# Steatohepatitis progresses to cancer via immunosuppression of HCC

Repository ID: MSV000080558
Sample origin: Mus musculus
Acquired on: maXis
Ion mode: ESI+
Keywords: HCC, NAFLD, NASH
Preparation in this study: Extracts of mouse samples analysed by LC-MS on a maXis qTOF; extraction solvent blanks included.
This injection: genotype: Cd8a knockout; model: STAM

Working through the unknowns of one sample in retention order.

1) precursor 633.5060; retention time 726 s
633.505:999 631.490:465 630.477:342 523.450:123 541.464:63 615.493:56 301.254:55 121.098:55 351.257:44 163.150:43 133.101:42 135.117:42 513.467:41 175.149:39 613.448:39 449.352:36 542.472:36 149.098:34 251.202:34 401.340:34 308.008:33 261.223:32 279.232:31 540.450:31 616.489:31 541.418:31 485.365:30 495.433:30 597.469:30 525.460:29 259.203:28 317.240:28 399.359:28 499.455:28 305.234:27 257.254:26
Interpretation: Best ion formula, uncertain: C34H69N2O8+. This scan alone may not settle the call.

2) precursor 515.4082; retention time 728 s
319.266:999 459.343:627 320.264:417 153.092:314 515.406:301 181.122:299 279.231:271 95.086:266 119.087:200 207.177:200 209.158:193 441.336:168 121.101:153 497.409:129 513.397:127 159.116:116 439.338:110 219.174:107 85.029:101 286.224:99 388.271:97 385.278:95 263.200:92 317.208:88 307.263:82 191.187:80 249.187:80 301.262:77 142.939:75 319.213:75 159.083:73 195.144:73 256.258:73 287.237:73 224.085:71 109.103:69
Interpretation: Best ion formula, uncertain: C33H55O4+. This scan alone may not settle the call.

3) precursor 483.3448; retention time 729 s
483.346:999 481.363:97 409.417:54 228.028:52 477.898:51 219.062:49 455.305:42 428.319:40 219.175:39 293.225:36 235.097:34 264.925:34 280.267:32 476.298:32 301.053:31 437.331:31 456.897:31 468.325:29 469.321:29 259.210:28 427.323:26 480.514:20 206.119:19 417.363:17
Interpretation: Best ion formula, uncertain: C31H47O4+. This scan alone may not settle the call.

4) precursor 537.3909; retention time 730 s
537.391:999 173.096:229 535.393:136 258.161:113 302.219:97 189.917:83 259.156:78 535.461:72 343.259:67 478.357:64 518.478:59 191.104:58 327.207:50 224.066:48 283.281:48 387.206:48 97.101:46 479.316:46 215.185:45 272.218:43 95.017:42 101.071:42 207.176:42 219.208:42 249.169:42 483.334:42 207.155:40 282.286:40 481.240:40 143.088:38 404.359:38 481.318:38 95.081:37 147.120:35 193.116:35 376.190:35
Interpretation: Best ion formula, uncertain: C33H54NaO4+. This ion alone may not settle the call.

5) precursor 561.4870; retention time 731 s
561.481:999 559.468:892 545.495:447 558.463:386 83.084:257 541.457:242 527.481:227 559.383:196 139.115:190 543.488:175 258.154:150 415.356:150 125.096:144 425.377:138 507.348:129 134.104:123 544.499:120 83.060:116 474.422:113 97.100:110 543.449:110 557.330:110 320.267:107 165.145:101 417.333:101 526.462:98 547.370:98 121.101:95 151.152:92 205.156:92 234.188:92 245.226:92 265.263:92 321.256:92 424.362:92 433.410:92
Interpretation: By mass alone: 125.096 C8H13O+, 121.101 C9H13+, 83.060 C4H7N2+. No formula scored well. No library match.

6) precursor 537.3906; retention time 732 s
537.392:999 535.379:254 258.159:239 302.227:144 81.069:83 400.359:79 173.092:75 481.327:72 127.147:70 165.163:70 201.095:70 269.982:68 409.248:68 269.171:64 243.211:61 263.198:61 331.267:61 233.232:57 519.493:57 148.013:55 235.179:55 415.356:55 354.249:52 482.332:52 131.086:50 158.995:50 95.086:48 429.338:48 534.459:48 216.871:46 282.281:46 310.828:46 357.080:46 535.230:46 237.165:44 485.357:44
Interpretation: Losses from the precursor: C4H8 to 481.327. Best ion formula, uncertain: C33H54NaO4+. This ion alone may not settle the call.

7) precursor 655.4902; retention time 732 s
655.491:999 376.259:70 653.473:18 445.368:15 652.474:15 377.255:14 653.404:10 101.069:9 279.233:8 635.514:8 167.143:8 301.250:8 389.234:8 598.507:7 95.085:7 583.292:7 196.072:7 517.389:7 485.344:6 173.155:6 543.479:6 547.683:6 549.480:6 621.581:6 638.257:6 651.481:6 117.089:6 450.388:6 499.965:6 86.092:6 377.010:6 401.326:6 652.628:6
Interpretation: Best ion formula, uncertain: C39H68NaO6+. This ion alone may not settle the call. Confidence 0.71.

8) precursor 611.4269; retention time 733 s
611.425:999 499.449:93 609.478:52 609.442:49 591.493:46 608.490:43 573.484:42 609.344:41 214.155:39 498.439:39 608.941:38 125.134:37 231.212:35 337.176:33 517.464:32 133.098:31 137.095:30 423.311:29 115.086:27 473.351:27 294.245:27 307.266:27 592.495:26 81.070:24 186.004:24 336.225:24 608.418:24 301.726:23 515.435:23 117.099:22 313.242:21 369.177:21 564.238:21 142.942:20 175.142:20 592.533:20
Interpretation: Best ion formula, uncertain: C33H59N2O8+.

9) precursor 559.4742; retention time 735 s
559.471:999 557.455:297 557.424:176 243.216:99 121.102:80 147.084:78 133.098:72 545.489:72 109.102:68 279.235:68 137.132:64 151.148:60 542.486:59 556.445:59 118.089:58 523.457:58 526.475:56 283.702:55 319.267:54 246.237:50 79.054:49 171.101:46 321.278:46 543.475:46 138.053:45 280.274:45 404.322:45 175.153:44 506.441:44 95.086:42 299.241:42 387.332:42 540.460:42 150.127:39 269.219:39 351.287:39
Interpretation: Best ion formula, uncertain: C36H63O4+. This scan alone may not settle the call.

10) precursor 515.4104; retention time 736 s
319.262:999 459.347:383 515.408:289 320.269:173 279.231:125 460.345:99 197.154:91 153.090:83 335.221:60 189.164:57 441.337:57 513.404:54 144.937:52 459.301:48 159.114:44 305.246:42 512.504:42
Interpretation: Losses from the precursor: C4H8 to 459.347. Best ion formula, uncertain: C33H55O4+. This scan alone may not settle the call. Confidence 0.81.

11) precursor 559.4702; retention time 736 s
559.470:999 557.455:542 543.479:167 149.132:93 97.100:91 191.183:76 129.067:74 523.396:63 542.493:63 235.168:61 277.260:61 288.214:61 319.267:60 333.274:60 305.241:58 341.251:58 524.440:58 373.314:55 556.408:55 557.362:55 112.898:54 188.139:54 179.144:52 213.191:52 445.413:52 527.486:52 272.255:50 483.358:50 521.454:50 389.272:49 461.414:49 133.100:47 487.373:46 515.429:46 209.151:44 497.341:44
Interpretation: Best ion formula, uncertain: C36H63O4+. This scan alone may not settle the call.

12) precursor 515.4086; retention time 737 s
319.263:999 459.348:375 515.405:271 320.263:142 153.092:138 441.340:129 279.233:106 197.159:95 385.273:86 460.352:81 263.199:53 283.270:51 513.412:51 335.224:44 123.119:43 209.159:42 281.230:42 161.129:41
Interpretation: Best ion formula, uncertain: C33H55O4+. This scan alone may not settle the call. Confidence 0.89.

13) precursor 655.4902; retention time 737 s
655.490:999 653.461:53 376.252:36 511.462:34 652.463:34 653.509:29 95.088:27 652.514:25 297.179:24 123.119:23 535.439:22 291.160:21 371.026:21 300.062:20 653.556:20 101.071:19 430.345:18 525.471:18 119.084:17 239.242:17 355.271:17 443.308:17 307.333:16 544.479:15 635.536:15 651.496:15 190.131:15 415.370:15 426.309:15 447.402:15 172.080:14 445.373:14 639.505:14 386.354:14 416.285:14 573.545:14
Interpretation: By mass alone: 101.071 C4H9N2O+. No formula scored well. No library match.

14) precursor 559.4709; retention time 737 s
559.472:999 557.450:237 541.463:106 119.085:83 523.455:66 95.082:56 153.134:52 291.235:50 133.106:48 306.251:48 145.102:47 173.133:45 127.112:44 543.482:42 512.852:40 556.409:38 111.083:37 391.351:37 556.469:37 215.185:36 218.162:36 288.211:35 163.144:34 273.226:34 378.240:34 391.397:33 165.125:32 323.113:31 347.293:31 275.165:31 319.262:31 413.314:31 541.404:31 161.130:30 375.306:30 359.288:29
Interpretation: Best ion formula, uncertain: C36H63O4+.

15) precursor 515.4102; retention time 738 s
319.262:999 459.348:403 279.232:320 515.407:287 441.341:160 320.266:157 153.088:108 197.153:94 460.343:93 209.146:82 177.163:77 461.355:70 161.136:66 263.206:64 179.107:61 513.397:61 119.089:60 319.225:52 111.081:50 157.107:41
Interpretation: Losses from the precursor: C4H8 to 459.348. Main product ions: 459.348 C29H47O4+, 319.262 C21H35O2+, 279.232 C18H31O2+, 197.153 C12H21O2+, 179.107 C11H15O2+, 177.163 C13H21+. Best ion formula, uncertain: C33H55O4+. Confidence 0.82.

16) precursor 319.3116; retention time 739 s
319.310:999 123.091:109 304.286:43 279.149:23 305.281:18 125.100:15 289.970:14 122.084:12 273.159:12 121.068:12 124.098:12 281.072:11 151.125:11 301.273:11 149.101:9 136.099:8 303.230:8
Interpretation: Tentatively N,N-dimethyl-1-tetradecylpyridin-1-ium-4-amine, CCCCCCCCCCCCCC[n+]1ccc(N(C)C)cc1 or a related isomer (C21H39N2, [M]+). This scan alone may not settle the call. Confidence 0.67.
Possible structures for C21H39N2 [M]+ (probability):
  N,N-dimethyl-1-tetradecylpyridin-1-ium-4-amine, CCCCCCCCCCCCCC[n+]1ccc(N(C)C)cc1 (0.67)
  none of these (0.33)
